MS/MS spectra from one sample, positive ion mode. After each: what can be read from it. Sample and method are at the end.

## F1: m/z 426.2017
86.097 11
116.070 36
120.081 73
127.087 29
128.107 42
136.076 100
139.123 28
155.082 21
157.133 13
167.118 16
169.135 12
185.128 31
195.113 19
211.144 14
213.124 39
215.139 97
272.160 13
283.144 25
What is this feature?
[M+H]+ of C23H27N3O5; a weak lead is Phe-Tyr-Pro, NC(Cc1ccccc1)C(=O)NC(Cc1ccc(O)cc1)C(=O)N1CCCC1C(=O)O or something close to it. Estimated probability 0.52. Retention time: 3.0 min.
Candidates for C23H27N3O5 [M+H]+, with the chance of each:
  Phe-Tyr-Pro, NC(Cc1ccccc1)C(=O)NC(Cc1ccc(O)cc1)C(=O)N1CCCC1C(=O)O, p=0.40
  Tyr-Phe-Pro, NC(Cc1ccc(O)cc1)C(=O)NC(Cc1ccccc1)C(=O)N1CCCC1C(=O)O, p=0.04
  other, p=0.56

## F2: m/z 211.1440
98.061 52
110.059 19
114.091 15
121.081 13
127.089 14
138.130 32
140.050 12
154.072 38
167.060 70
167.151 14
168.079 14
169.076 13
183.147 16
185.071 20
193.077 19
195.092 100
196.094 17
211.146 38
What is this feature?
Composition C11H19N2O2+; not identified further. This scan alone may not settle the call. Much of the strong signal is not assigned to this ion. Retention time: 3.0 min.

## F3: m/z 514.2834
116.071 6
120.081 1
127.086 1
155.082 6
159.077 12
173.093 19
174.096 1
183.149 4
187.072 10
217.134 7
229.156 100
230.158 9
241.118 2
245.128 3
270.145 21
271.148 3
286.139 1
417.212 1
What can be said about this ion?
Tentative composition C23H40N5O8+. Estimated probability 0.67. Retention time: 3.1 min.

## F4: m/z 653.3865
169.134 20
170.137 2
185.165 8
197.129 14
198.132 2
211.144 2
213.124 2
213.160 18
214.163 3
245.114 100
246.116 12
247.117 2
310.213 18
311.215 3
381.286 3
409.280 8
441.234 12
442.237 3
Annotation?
[M+H]+ of C31H52N6O9; a weak lead is CC(C)CC(NC(=O)C(N)C(C)C)C(=O)N1CCCC1C(=O)NC(C(=O)N1CCCC1C(=O)NC(CCC(=O)O)C(=O)O)C(C)C or something close to it. Estimated probability 0.57. Retention time: 3.2 min.
Candidates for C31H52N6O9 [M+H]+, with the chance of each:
  CC(C)CC(NC(=O)C(N)C(C)C)C(=O)N1CCCC1C(=O)NC(C(=O)N1CCCC1C(=O)NC(CCC(=O)O)C(=O)O)C(C)C, p=0.57
  other, p=0.43

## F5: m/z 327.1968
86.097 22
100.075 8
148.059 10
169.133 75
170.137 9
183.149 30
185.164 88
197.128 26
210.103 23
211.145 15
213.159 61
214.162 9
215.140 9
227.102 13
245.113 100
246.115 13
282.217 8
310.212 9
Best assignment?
Small ions: 86.097 C5H12N+. Formula: undetermined. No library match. Retention time: 3.2 min.

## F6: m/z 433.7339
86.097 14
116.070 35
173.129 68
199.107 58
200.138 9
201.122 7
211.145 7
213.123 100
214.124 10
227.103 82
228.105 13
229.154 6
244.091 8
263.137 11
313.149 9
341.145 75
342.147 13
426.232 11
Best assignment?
Small ions: 116.070 C5H10NO2+, 86.097 C5H12N+. Formula: undetermined. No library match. Retention time: 3.5 min.

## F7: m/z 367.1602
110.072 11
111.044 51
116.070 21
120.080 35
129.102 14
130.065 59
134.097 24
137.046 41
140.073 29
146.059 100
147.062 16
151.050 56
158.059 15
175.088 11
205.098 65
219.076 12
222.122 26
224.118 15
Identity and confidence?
Small ions: 140.073 C7H10NO2+, 116.070 C5H10NO2+. Formula candidates: C16H23N4O6+ 0.10. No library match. Retention time: 3.6 min.

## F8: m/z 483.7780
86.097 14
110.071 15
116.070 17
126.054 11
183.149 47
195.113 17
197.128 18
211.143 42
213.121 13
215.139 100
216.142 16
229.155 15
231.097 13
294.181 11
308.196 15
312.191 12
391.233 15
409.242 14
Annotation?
Small ions: 116.070 C5H10NO2+, 86.097 C5H12N+. Formula: undetermined. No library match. Retention time: 3.6 min.

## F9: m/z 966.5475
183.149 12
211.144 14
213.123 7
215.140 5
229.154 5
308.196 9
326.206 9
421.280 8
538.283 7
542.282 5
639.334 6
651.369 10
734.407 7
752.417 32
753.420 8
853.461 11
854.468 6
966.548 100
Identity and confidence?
Formula: undetermined. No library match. Retention time: 3.6 min.

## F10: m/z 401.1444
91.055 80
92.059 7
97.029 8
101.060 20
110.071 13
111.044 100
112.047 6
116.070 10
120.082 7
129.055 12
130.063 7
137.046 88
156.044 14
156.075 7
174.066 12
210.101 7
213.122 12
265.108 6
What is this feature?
Small ions: 116.070 C5H10NO2+. Formula candidates: C19H21N4O6+ 0.14. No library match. Retention time: 3.7 min.

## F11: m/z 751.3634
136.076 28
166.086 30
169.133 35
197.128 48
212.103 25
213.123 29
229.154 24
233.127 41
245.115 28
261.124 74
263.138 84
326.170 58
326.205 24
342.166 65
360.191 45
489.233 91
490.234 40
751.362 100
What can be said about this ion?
[M+H]+ of C38H50N6O10; a weak lead is CC(C)C(NC(=O)C1CCCN1C(=O)C(N)Cc1ccc(O)cc1)C(=O)NC(CCC(=O)O)C(=O)N1CCCC1C(=O)NC(Cc1ccccc1)C(=O)O or something close to it. Estimated probability 0.51. Retention time: 3.7 min.
Candidates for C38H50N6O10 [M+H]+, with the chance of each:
  CC(C)C(NC(=O)C1CCCN1C(=O)C(N)Cc1ccc(O)cc1)C(=O)NC(CCC(=O)O)C(=O)N1CCCC1C(=O)NC(Cc1ccccc1)C(=O)O, p=0.51
  CC(C)C(NC(=O)C(N)Cc1ccc(O)cc1)C(=O)N1CCCC1C(=O)NC(CCC(=O)O)C(=O)N1CCCC1C(=O)NC(Cc1ccccc1)C(=O)O, p=0.11
  other, p=0.38

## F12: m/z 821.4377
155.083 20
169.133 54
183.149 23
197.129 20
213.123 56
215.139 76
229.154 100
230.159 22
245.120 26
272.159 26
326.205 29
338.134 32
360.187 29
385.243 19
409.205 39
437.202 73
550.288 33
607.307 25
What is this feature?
C38H61N8O12+; most likely C38H60N8O12 as [M+H]+. No structure assigned. This scan alone may not settle the call. Estimated probability 0.86. Retention time: 3.7 min.
Candidates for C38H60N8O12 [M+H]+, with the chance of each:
  CC(C)CC(NC(=O)C(NC(=O)C1CCCN1C(=O)C(CCC(=O)O)NC(=O)C1CCC(=O)N1)C(C)C)C(=O)NCC(=O)N1CCCC1C(=O)NC(C(=O)O)C(C)C (in silico), p=0.16
  other, p=0.84

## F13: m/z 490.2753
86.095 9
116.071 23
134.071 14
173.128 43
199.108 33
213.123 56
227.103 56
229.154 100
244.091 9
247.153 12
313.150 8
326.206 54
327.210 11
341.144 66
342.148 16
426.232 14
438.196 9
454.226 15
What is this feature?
Small ions: 116.071 C5H10NO2+, 86.095 C5H12N+. Formula: undetermined. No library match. Retention time: 3.8 min.

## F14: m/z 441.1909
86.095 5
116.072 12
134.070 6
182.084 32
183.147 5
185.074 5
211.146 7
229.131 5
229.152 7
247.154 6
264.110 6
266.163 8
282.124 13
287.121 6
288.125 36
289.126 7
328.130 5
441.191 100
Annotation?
Tentative composition C17H33N2O9S+. This spectrum alone may not be enough to confirm it. Estimated probability 0.59. Retention time: 4.0 min.

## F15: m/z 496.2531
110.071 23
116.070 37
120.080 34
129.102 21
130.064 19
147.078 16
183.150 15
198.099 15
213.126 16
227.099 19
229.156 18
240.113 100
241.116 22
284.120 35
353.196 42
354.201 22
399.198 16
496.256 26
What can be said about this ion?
Small ions: 116.070 C5H10NO2+. Formula: undetermined. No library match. Retention time: 4.0 min.

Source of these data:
Source given for the study: environmental samples
MS platform: maXis
Preparation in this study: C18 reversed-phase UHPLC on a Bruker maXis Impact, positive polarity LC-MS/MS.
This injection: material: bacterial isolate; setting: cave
Title: Cave Bacteria Metabolic Profiling
Keywords: Cave Bacteria
Accession: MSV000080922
